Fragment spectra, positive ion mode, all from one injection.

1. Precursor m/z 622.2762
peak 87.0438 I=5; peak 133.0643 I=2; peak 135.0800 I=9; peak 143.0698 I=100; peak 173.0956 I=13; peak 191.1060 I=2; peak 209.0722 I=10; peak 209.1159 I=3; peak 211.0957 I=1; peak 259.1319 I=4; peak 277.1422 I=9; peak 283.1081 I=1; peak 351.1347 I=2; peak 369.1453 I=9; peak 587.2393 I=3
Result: C32H45ClNO9+; most likely C32H41ClO9 as [M+NH4]+. No structure assigned. Class: Benzene and substituted derivatives. (p = 0.89). Observed at 324 s.
Peak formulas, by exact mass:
- 87.0438: C4H7O2+
- 135.0800: C9H11O+
- 143.0698: C7H11O3+
- 173.0956: C12H13O+
- 209.0722: C12H14ClO+
- 277.1422: C16H21O4+
- 369.1453: C19H26ClO5+
Chance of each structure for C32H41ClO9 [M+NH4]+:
- C=C(C)C(=O)OCC(O)COc1ccc(C(C)(C)c2ccc(OCC(CCl)OCC(O)COC(=O)C(=C)C)cc2)cc1 (in silico): 0.12
- not listed: 0.88

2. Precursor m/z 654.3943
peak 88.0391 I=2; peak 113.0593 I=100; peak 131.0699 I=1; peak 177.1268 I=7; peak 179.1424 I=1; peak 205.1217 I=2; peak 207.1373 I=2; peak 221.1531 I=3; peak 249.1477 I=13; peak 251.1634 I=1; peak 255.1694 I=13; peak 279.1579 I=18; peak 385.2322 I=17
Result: Tentative composition C33H56N3O10+. Class: Carboxylic acids and derivatives. (p = 0.80). Observed at 324 s.
Peak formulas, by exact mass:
- 113.0593: C6H9O2+
- 177.1268: C12H17O+
- 249.1477: C15H21O3+
- 255.1694: C13H23N2O3+
- 279.1579: C16H23O4+
- 385.2322: C19H33N2O6+

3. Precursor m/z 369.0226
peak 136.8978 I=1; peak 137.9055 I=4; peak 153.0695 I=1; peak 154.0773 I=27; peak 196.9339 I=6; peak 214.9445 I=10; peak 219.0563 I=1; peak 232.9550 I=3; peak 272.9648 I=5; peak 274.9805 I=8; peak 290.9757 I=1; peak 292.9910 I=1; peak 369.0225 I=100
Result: Reads as inorganic or metal-containing ion. (p = 0.80). Observed at 328 s.

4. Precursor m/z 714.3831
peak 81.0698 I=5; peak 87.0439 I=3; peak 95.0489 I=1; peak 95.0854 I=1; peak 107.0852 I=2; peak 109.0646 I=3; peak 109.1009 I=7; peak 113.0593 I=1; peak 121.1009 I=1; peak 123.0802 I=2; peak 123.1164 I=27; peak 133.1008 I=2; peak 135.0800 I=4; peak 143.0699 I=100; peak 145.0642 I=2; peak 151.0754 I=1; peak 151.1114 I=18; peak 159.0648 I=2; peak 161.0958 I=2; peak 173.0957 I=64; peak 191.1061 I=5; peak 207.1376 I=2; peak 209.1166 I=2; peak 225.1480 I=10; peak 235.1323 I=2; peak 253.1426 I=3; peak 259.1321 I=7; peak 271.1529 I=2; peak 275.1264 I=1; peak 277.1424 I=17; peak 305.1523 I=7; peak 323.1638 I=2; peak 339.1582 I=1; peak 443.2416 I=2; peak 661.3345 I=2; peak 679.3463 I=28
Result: Tentative composition C39H56NO11+. This ion alone may not settle the call. (p = 0.62). Observed at 330 s.
Peak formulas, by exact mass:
- 81.0698: C6H9+
- 109.1009: C8H13+
- 123.1164: C9H15+
- 135.0800: C9H11O+
- 143.0699: C7H11O3+
- 151.1114: C10H15O+
- 173.0957: C12H13O+
- 191.1061: C12H15O2+
- 225.1480: C13H21O3+
- 259.1321: C16H19O3+
- 277.1424: C16H21O4+
- 305.1523: C21H21O2+
- 679.3463: C39H51O10+ loss of H2O + NH3

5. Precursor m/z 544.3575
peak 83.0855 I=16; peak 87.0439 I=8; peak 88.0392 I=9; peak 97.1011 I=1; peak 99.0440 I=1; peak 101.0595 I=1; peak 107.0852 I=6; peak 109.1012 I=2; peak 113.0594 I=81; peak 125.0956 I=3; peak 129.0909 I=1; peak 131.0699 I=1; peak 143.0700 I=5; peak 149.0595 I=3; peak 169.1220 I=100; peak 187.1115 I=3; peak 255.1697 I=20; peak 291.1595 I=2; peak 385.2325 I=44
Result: Tentative composition C27H50N3O8+. (p = 0.53). Observed at 332 s.
Peak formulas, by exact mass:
- 83.0855: C6H11+
- 87.0439: C4H7O2+
- 88.0392: C3H6NO2+
- 107.0852: C8H11+
- 113.0594: C6H9O2+
- 143.0700: C7H11O3+
- 169.1220: C10H17O2+
- 255.1697: C13H23N2O3+
- 385.2325: C19H33N2O6+

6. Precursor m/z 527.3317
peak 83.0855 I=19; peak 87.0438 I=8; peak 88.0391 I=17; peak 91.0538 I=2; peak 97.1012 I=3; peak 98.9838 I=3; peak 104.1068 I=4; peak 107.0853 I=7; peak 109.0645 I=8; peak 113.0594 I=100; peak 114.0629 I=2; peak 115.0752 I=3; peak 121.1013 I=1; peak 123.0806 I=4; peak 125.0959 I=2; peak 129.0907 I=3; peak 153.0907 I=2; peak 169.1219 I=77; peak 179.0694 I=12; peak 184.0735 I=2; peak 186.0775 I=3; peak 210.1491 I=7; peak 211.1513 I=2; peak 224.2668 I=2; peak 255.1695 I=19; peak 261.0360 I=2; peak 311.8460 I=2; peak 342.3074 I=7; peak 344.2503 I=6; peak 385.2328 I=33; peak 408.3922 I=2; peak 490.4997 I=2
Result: Tentative composition C27H47N2O8+. (p = 0.61). Observed at 333 s.
Peak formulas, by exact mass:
- 83.0855: C6H11+
- 87.0438: C4H7O2+
- 88.0391: C3H6NO2+
- 107.0853: C8H11+
- 109.0645: C7H9O+
- 113.0594: C6H9O2+
- 169.1219: C10H17O2+
- 179.0694: C10H11O3+
- 210.1491: C12H20NO2+
- 255.1695: C13H23N2O3+
- 385.2328: C19H33N2O6+

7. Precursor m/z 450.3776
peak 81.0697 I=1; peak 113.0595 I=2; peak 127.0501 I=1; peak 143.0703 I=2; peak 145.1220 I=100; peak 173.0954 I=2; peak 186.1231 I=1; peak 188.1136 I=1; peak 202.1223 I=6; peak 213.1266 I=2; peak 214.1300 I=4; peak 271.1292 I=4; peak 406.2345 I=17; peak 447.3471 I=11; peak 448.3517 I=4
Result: Tentative composition C24H52NO6+. (p = 0.61). Observed at 333 s.
Peak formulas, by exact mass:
- 145.1220: C8H17O2+

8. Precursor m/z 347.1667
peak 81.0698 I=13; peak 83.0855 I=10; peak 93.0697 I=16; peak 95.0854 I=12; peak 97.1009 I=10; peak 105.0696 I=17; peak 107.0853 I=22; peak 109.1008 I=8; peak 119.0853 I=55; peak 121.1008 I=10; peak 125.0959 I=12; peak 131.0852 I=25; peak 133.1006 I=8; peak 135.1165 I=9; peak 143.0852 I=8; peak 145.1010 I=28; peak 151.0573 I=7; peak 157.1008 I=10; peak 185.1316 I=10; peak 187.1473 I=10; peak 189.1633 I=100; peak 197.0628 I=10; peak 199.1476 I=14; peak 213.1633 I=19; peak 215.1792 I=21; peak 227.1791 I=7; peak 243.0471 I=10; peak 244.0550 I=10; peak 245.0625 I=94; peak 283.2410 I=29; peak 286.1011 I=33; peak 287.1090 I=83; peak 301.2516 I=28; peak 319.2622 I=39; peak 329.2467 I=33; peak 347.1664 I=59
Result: Ranked ion formulas (unconfirmed): C14H28NaO8+, score 0.08. Small ions: 157.1008 C12H13+, 145.1010 C11H13+, 143.0852 C11H11+, 135.1165 C10H15+, 133.1006 C10H13+, 131.0852 C10H11+, 125.0959 C8H13O+, 121.1008 C9H13+, 119.0853 C9H11+, 109.1008 C8H13+, 107.0853 C8H11+, 105.0696 C8H9+, 97.1009 C7H13+, 95.0854 C7H11+, 93.0697 C7H9+, 83.0855 C6H11+, 81.0698 C6H9+. Observed at 333 s.

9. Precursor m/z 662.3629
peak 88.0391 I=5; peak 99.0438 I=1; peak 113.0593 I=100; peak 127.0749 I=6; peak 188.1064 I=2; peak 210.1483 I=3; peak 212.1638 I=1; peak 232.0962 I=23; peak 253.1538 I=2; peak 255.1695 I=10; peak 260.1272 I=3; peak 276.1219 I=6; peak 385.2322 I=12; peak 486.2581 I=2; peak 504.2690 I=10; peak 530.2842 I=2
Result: Ranked ion formulas (unconfirmed): C34H52N3O10+, score 0.13. Small ions: 127.0749 C7H11O2+, 113.0593 C6H9O2+. Observed at 335 s.

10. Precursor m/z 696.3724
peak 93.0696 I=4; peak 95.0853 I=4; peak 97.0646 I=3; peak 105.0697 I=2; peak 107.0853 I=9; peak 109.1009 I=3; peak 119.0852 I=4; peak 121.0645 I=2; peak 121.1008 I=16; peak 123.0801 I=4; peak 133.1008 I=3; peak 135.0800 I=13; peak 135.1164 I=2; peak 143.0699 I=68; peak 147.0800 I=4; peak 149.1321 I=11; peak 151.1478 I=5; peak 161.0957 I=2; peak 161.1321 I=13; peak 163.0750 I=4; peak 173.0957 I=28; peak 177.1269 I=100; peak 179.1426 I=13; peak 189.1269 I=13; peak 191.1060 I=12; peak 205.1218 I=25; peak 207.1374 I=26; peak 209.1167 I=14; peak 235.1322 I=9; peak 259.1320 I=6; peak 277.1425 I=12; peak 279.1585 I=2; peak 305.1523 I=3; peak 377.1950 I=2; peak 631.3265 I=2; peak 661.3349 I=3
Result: C39H54NO10+; most likely C39H50O10 as [M+NH4]+. No structure assigned. (p = 0.80). Observed at 337 s.
Peak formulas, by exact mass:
- 95.0853: C7H11+
- 107.0853: C8H11+
- 121.1008: C9H13+
- 123.0801: C8H11O+
- 135.0800: C9H11O+
- 143.0699: C7H11O3+
- 149.1321: C11H17+
- 151.1478: C11H19+
- 161.1321: C12H17+
- 173.0957: C12H13O+
- 177.1269: C12H17O+
- 179.1426: C12H19O+
- 189.1269: C13H17O+
- 191.1060: C12H15O2+
- 205.1218: C13H17O2+
- 207.1374: C13H19O2+
- 209.1167: C12H17O3+
- 235.1322: C14H19O3+
- 259.1320: C16H19O3+
- 277.1425: C16H21O4+

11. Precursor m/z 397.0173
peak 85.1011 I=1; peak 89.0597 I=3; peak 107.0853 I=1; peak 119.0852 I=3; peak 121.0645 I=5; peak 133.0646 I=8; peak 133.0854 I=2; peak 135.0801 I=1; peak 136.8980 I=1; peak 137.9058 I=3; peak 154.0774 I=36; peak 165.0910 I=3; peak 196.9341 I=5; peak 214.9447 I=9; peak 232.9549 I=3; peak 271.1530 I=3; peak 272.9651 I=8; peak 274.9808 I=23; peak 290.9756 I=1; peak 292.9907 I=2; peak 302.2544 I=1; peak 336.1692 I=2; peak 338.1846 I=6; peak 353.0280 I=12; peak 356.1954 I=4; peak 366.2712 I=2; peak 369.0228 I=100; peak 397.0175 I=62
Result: Ranked ion formulas (unconfirmed): C19H14BrN2O3+, score 0.23. Mass differences fit CO to 369.0228, CO2 to 353.0280. Observed at 338 s.

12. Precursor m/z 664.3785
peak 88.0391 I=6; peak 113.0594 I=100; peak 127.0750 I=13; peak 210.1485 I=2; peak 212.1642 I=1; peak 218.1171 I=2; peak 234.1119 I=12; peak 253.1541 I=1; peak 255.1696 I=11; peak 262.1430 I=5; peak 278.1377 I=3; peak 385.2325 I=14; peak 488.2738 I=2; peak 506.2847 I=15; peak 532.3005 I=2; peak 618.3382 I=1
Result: Ranked ion formulas (unconfirmed): C34H54N3O10+, score 0.22. Small ions: 127.0750 C7H11O2+, 113.0594 C6H9O2+, 88.0391 C3H6NO2+. Observed at 338 s.

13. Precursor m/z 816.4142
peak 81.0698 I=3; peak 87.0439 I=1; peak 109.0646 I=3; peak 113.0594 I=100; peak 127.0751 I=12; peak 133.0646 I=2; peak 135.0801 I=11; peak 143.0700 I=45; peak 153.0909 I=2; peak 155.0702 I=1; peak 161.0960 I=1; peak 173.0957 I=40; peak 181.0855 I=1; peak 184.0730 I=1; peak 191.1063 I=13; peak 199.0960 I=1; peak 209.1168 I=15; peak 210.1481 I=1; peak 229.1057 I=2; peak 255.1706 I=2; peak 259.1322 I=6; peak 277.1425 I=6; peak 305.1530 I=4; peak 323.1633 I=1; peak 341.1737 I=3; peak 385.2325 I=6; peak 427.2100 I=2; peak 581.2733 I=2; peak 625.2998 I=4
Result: Tentative composition C43H62NO14+. (p = 0.53). Observed at 339 s.
Peak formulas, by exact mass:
- 113.0594: C6H9O2+
- 127.0751: C7H11O2+
- 135.0801: C9H11O+
- 143.0700: C7H11O3+
- 173.0957: C12H13O+
- 191.1063: C12H15O2+
- 209.1168: C12H17O3+
- 259.1322: C16H19O3+
- 277.1425: C16H21O4+
- 305.1530: C21H21O2+
- 625.2998: C35H45O10+

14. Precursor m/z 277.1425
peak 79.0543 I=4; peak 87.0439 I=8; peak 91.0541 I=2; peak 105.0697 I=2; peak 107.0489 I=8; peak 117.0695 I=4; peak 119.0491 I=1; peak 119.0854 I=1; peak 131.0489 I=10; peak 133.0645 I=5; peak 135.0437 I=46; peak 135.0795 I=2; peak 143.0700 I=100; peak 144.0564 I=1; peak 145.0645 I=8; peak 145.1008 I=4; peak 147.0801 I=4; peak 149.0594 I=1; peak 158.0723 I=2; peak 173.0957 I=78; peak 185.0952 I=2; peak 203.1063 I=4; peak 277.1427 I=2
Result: Tentative composition C16H21O4+. (p = 0.53). Observed at 341 s.
Peak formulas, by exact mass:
- 79.0543: C6H7+
- 87.0439: C4H7O2+
- 107.0489: C7H7O+
- 131.0489: C9H7O+
- 133.0645: C9H9O+
- 135.0437: C8H7O2+
- 143.0700: C7H11O3+
- 145.0645: C10H9O+
- 145.1008: C11H13+
- 173.0957: C12H13O+
- 203.1063: C13H15O2+ loss of C3H6O2
- 277.1427: C16H21O4+ (precursor)
Chance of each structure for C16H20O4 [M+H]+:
- C=C(C)C(=O)OCC(O)COc1ccc2c(c1)C2CC: 0.08
- C=CCc1ccccc1OCC(O)COC(=O)C(=C)C (in silico): 0.04
- not listed: 0.88

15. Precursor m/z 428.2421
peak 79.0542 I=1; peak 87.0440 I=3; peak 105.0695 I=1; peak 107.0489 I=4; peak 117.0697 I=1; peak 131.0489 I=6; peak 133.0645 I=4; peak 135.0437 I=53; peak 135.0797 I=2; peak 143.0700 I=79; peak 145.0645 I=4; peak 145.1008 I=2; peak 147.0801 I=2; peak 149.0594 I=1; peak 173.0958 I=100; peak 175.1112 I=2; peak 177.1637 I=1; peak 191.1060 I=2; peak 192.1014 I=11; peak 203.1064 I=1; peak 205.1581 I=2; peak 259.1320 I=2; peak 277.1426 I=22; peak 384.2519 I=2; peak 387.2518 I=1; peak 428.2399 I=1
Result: Tentative composition C25H34NO5+. (p = 0.84). Observed at 342 s.
Peak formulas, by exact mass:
- 131.0489: C9H7O+
- 133.0645: C9H9O+
- 135.0437: C8H7O2+
- 143.0700: C7H11O3+
- 173.0958: C12H13O+
- 192.1014: C11H14NO2+
- 277.1426: C16H21O4+
- 428.2399: C25H34NO5+ (precursor)

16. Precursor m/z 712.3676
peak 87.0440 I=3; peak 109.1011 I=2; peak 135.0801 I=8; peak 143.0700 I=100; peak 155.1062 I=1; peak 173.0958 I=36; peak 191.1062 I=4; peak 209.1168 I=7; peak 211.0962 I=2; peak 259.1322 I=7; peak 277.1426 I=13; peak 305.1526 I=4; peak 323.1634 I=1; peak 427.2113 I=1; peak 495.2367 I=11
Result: Ranked ion formulas (unconfirmed): C39H54NO11+, score 0.52. Under C39H54NO11+: fragment formulas: 495.2367 C29H35O7+, 305.1526 C21H21O2+, 277.1426 C16H21O4+, 259.1322 C16H19O3+, 209.1168 C12H17O3+, 191.1062 C12H15O2+, 173.0958 C12H13O+, 143.0700 C7H11O3+, 135.0801 C9H11O+. Observed at 344 s.

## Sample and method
Species: Homo sapiens
Instrument: Q Exactive
Study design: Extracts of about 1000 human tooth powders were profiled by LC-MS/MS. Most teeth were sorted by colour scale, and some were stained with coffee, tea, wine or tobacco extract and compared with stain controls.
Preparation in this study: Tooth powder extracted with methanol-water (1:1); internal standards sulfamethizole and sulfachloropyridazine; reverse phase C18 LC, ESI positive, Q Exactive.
Clinical group: no disease reported
Extract: methanol-water (1:1)
Material: tooth powder
Method: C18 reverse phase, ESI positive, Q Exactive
Dataset: phase2 1000 teeth
Keywords: Teeth, Stains
